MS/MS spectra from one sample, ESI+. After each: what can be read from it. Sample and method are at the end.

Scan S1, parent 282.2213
[282.2209[999] precursor,245.2324[114],228.8947[105],211.1337[95] C15H17N+•,210.1260[145] C15H16N+ (C5H12 lost),135.1191[140],134.0963[844] C9H12N+,125.0949[94],121.0972[115],115.9629[157]]
ID: Ion C20H28N+, likely [M+H]+ of C20H27N; structure open. Confidence 0.85. RT = 11.4 min.
Candidates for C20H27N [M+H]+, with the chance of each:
- N-phenyl-4-(2,4,4-trimethylpentan-2-yl)aniline, CC(C)(C)CC(C)(C)c1ccc(Nc2ccccc2)cc1: 0.34
- DBDPA, CC(C)(C)c1ccc(Nc2ccc(C(C)(C)C)cc2)cc1: 0.23
- other: 0.43

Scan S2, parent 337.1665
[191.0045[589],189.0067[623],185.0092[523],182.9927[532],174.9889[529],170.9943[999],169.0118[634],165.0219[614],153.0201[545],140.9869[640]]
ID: Reads as metal adduct ion. A better scan would help confirm this. Confidence 0.70. RT = 10.9 min

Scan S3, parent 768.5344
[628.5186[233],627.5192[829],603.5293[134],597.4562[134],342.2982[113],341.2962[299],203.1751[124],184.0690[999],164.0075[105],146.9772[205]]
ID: No annotation. RT = 13.6 min

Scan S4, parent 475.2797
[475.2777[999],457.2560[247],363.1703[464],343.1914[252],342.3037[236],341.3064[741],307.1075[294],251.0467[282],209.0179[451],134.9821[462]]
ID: Best ion formula, uncertain: C22H45NaO7P+. A better scan would help confirm this. RT = 11.0 min

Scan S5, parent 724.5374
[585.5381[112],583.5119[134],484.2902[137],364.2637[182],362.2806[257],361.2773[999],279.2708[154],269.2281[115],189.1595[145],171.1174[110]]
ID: Unknown. RT = 13.3 min

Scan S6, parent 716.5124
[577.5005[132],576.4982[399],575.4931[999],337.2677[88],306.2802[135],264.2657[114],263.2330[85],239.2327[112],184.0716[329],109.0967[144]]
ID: Precursor loses C2H8NO4P to 575.4931. RT = 13.1 min

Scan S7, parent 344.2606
[344.2602[803] precursor,327.2352[160] C19H35O2S+ (NH3 lost),301.1411[165],299.2574[220],298.2550[705] C18H36NS+ (CH2O2 lost),255.2097[163],241.2691[134],240.2677[999] C16H34N+,116.0507[111],95.0856[290] C7H11+]
ID: Best ion formula, uncertain: C19H38NO2S+. Confidence 0.54. RT = 9.5 min

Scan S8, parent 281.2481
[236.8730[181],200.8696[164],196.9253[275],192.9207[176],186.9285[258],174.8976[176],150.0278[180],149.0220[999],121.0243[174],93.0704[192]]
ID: Best ion formula, uncertain: C18H33O2+. A better scan would help confirm this. Some main peaks are unassigned, so the spectrum may be mixed. RT = 9.9 min

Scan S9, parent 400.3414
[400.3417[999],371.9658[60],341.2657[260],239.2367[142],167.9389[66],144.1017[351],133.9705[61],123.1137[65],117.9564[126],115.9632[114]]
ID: The ion is C23H46NO4+. RT = 9.1 min

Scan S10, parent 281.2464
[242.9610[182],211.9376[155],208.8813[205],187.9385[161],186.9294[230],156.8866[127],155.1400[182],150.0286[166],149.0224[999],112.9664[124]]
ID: Best ion formula, uncertain: C18H33O2+. A better scan would help confirm this. Some main peaks are unassigned, so the spectrum may be mixed. RT = 10.0 min

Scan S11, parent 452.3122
[452.3152[123] precursor,434.3060[94],378.2803[106],369.1324[97],337.2541[105],298.3072[376],281.3054[273],280.2978[999] C19H38N+,208.0365[117] C6H11NO5P+,155.0101[180] C3H8O5P+]
ID: Best ion formula, uncertain: C22H47NO6P+. Confidence 0.82. RT = 9.1 min

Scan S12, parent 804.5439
[804.5416[282] precursor,749.5110[81],746.4922[86],745.4705[84],622.4850[114],621.4820[310],599.4982[97],489.2389[80] C25H39NaO6P+,184.0717[999],146.9809[269] C2H5NaO4P+]
ID: Best ion formula, uncertain: C44H80NNaO8P+. A better scan would help confirm this. Confidence 0.56. RT = 13.4 min

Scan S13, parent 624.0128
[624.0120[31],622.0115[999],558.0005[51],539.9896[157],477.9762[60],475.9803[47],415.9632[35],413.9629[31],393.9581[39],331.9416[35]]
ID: Reads as inorganic or metal-containing ion. Confidence 0.80. RT = 14.1 min

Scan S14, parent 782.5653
[782.5637[156] precursor,780.5443[133],723.4885[103],722.4859[105] C41H71O8P+•,721.4778[117],599.4978[177] C39H67O4+,577.5184[121] C37H69O4+,184.0721[999] C5H15NO4P+,146.9796[291],129.1018[98]]
ID: Ion C44H81NO8P+, likely [M+H]+ of C44H80NO8P; structure open. Likely class: Glycerophospholipids. Confidence 0.89. RT = 11.0 min

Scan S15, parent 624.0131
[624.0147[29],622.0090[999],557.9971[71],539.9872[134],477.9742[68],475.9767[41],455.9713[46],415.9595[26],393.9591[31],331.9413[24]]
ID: Reads as inorganic or metal-containing ion. Confidence 0.80. RT = 14.4 min

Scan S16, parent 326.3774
[326.3763[999] precursor,317.9349[23],233.8913[28],220.8675[35],212.8763[25],187.2222[46],186.2208[331] C12H28N+,184.2029[37],173.0153[23],107.0872[22]]
ID: Tentatively Didecyl-dimethylammonium, CCCCCCCCCC[N+](C)(C)CCCCCCCCCC or a related isomer (C22H48N, [M]+). Likely class: Organonitrogen compounds. Confidence 0.58. RT = 10.1 min.
Candidates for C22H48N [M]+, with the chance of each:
- Didecyl-dimethylammonium, CCCCCCCCCC[N+](C)(C)CCCCCCCCCC: 0.58
- other: 0.42

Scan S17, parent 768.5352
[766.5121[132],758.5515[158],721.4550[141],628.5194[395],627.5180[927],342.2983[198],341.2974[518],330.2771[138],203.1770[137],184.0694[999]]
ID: Precursor loses C2H8NO4P to 627.5180. RT = 13.6 min

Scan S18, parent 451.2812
[341.2993[107],340.2903[249],339.2888[999] C21H39O3+,187.0365[128] C4H12O6P+,170.0276[57],169.0253[733] C4H10O5P+,149.1322[62] C11H17+,121.0994[73],112.9993[633] CH6O4P+,95.0873[54]]
ID: Tentatively CCCCCCCCC=CCCCCCCCC(=O)OCC(O)COP(=O)(O)OC or a related isomer (C22H43O7P, [M+H]+). Likely class: Glycerophospholipids. Confidence 0.51. RT = 10.2 min.
Candidates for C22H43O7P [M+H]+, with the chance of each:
- CCCCCCCCC=CCCCCCCCC(=O)OCC(O)COP(=O)(O)OC: 0.51
- CCCCCCCCC=CCCCCCCCC(=O)OC(CO)COP(=O)(O)OC: 0.08
- other: 0.41

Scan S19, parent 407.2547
[291.8401[109],290.3208[101],210.9982[104],204.8929[96],183.1768[96],169.0247[999] C4H10O5P+,163.1462[101],139.0139[92],131.0095[109] CH8O5P+,112.9984[514]]
ID: Best ion formula, uncertain: C20H40O6P+. This ion alone may not settle the call. Confidence 0.80. RT = 9.8 min

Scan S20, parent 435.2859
[433.3250[72],371.3926[51],342.9969[65],193.0146[53],190.9975[52],170.0273[105],169.0253[999] C4H10O5P+,156.8107[52],129.9899[65],112.9991[923] CH6O4P+]
ID: Best ion formula, uncertain: C22H44O6P+. Confidence 0.59. RT = 10.9 min.
Candidates, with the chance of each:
- CCCCCCCCCCCCCCCCCC(=O)OCC(O)COP(=O)(O)OC as [M+H-H2O]+: 0.23
- (4-octadecanoyloxy-3-oxobutyl)phosphonic acid, CCCCCCCCCCCCCCCCCC(=O)OCC(=O)CCP(=O)(O)O as [M+H]+: 0.10
- other: 0.67

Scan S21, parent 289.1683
[289.1686[141] precursor,273.1403[30],199.1173[171],198.1145[999] C13H14N2+•,197.1078[143] C13H13N2+ (C7H8 lost),183.1014[215],182.0961[112] C13H12N+,180.0811[69] C13H10N+,170.9169[34],106.0644[39]]
ID: Likely DTPD, Cc1ccccc1Nc1ccc(Nc2ccccc2C)cc1 or a close isomer (C20H20N2, [M+H]+). A better scan would help confirm this. Confidence 0.70. RT = 9.9 min.
Candidates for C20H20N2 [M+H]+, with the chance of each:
- DTPD, Cc1ccccc1Nc1ccc(Nc2ccccc2C)cc1: 0.42
- Cc1ccc(Nc2ccc(Nc3ccccc3C)cc2)cc1: 0.16
- other: 0.42

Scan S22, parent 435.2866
[313.1664[159],169.0258[999] C4H10O5P+,143.0220[57],141.9641[58],140.0307[65],139.9695[62],139.0140[60],132.9987[106],113.9765[80],112.9994[566] CH6O4P+]
ID: Best ion formula, uncertain: C22H44O6P+. A better scan would help confirm this. Confidence 0.77. RT = 11.4 min

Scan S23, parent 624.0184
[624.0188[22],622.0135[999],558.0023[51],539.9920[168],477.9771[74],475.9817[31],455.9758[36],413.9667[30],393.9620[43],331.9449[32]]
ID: Reads as inorganic or metal-containing ion. Confidence 0.80. RT = 13.8 min

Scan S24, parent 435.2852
[327.2958[108],325.8015[124],283.9380[105],271.2414[116] C20H31+,255.0689[106],252.1471[106],184.0718[103],169.0263[883] C4H10O5P+,112.9999[999] CH6O4P+,97.1020[144]]
ID: Ion C22H44O6P+, likely [M+H]+ of C22H43O6P; structure open. A better scan would help confirm this. Confidence 0.90. RT = 10.6 min.
Candidates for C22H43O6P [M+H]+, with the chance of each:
- CCCCCCCCC=CCCCCCCC=COCC(O)COP(=O)(O)OC (in silico): 0.12
- other: 0.88

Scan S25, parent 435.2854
[272.9665[55],270.9500[59],254.9329[60],170.0275[118],169.0254[999] C4H10O5P+,151.0121[55],132.1001[56],112.9990[713] CH6O4P+,109.1029[72],94.9879[148]]
ID: Ion C22H44O6P+, likely [M+H]+ of C22H43O6P; structure open. A better scan would help confirm this. Confidence 0.73. RT = 10.9 min.
Candidates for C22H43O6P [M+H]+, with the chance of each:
- CCCCCCCCC=CCCCCCCC=COCC(O)COP(=O)(O)OC (in silico): 0.11
- other: 0.89

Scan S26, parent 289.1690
[289.1686[140] precursor,199.1162[260],198.1137[999] C13H14N2+•,197.1061[226] C13H13N2+ (C7H8 lost),183.1040[161] C13H13N+•,182.0960[151] C13H12N+,181.0857[97],180.0816[140],168.0794[67] C12H10N+,167.0744[84]]
ID: Likely DTPD, Cc1ccccc1Nc1ccc(Nc2ccccc2C)cc1 or a close isomer (C20H20N2, [M+H]+). A better scan would help confirm this. Confidence 0.71. RT = 9.9 min.
Candidates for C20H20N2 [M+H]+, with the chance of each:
- DTPD, Cc1ccccc1Nc1ccc(Nc2ccccc2C)cc1: 0.42
- Cc1ccc(Nc2ccc(Nc3ccccc3C)cc2)cc1: 0.16
- other: 0.42

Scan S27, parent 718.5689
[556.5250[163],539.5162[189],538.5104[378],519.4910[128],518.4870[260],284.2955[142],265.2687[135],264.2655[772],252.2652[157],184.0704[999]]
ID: Best ion formula, uncertain: C40H81NO7P+. A better scan would help confirm this. RT = 12.8 min

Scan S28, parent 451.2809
[341.2966[76],340.2916[196],339.2875[999] C21H39O3+,265.2536[72],187.0360[97] C4H12O6P+,169.0255[934] C4H10O5P+,135.1165[117] C10H15+,112.9994[750] CH6O4P+,109.1007[136] C8H13+,107.0856[101] C8H11+]
ID: Tentatively CCCCCCCCC=CCCCCCCCC(=O)OCC(O)COP(=O)(O)OC or a related isomer (C22H43O7P, [M+H]+). Likely class: Glycerophospholipids. Confidence 0.52. RT = 10.2 min.
Candidates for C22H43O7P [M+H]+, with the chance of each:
- CCCCCCCCC=CCCCCCCCC(=O)OCC(O)COP(=O)(O)OC: 0.52
- CCCCCCCCC=CCCCCCCCC(=O)OC(CO)COP(=O)(O)OC: 0.08
- other: 0.40

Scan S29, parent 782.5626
[782.5630[153] precursor,780.5553[83],724.4977[69],723.4940[151] C39H73NaO8P+ (C3H9N lost),600.5050[62] C33H72NNaO4P+,599.4938[159],597.4816[107],185.0770[93],184.0722[999],146.9815[363] C2H5NaO4P+]
ID: Best ion formula, uncertain: C42H82NNaO8P+. Confidence 0.64. RT = 11.3 min

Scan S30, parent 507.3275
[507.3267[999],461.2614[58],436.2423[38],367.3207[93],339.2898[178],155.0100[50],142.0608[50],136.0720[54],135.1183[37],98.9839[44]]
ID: Unknown. RT = 9.5 min

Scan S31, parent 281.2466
[175.1463[472],161.1307[402],149.0237[352],147.1173[486] C11H15+,133.1004[999] C10H13+,121.1010[539] C9H13+,119.0843[486] C9H11+,107.0852[515] C8H11+,105.0691[591] C8H9+,95.0849[357] C7H11+]
ID: The ion is C18H33O2+. A better scan would help confirm this. Confidence 0.98. RT = 10.9 min

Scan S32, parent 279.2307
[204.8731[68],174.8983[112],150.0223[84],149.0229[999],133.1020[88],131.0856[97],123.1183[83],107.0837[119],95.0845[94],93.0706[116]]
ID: Best ion formula, uncertain: C18H31O2+. Some main peaks are unassigned, so the spectrum may be mixed. RT = 10.4 min

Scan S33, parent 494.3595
[494.3617[211] precursor,476.3457[150] C25H51NO5P+ (H2O lost),463.2161[251],413.3242[127],340.3574[284] C22H46NO+,324.3528[125],323.3466[392],322.3453[999] C22H44N+,169.0287[136],155.0113[129]]
ID: Best ion formula, uncertain: C25H53NO6P+. Confidence 0.81. RT = 10.3 min

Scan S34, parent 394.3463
[394.3469[999] precursor,324.2630[8],323.2571[34],322.2552[16],282.2256[7],281.2110[5],174.9865[6],135.1010[19],134.0963[130] C9H12N+,106.0641[7] C7H8N+]
ID: Tentatively DODPA, CC(C)(C)CC(C)(C)c1ccc(Nc2ccc(C(C)(C)CC(C)(C)C)cc2)cc1 or a related isomer (C28H43N, [M+H]+). A better scan would help confirm this. Confidence 0.52. RT = 13.3 min.
Candidates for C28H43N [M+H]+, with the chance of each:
- DODPA, CC(C)(C)CC(C)(C)c1ccc(Nc2ccc(C(C)(C)CC(C)(C)C)cc2)cc1: 0.38
- other: 0.62

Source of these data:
Organism: Homo sapiens
Instrument: maXis
Run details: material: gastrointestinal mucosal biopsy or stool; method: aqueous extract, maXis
Study: Human dataset
Keywords: Human, Gastrointestinal tract
